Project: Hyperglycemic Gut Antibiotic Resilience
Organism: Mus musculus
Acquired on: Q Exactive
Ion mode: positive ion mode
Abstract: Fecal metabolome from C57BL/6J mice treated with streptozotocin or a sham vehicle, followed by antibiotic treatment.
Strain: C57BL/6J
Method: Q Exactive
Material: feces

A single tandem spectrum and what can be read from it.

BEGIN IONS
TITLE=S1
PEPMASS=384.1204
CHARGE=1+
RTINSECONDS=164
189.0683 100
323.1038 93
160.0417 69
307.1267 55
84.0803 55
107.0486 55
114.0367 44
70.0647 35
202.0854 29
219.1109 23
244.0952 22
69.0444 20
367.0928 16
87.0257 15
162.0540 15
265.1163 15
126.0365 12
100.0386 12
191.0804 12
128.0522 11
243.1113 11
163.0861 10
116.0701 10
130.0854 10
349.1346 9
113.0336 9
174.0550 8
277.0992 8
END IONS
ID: C16H22N3O6S+; most likely C16H21N3O6S as [M+H]+. No structure assigned. Estimated probability 0.77.
Peak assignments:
  m/z 367.0928 C16H19N2O6S+ (loss of NH3)
  m/z 323.1038 C15H19N2O4S+ (loss of CH3NO2)
  m/z 307.1267 C15H19N2O5+ (loss of CH3NOS)
  m/z 277.0992 C14H17N2O2S+
  m/z 265.1163 C13H17N2O4+
  m/z 243.1113 C14H15N2O2+
  m/z 219.1109 C12H15N2O2+
  m/z 202.0854 C12H12NO2+
  m/z 191.0804 C10H11N2O2+
  m/z 163.0861 C9H11N2O+
  m/z 162.0540 C9H8NO2+
  m/z 160.0417 C6H10NO2S+
  m/z 130.0854 C6H12NO2+
  m/z 128.0522 C6H10NS+
  m/z 126.0365 C6H8NS+
  m/z 116.0701 C5H10NO2+
  m/z 114.0367 C5H8NS+
  m/z 113.0336 C4H5N2O2+
  m/z 107.0486 C7H7O+
  m/z 100.0386 C4H6NO2+
  m/z 87.0257 C4H7S+
  m/z 84.0803 C5H10N+
  m/z 70.0647 C4H8N+
  m/z 69.0444 C3H5N2+
Candidates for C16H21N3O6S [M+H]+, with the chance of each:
  0.16 amoxicilloic acid, CC1(C)SC(C(NC(=O)C(N)c2ccc(O)cc2)C(=O)O)NC1C(=O)O
  0.84 other
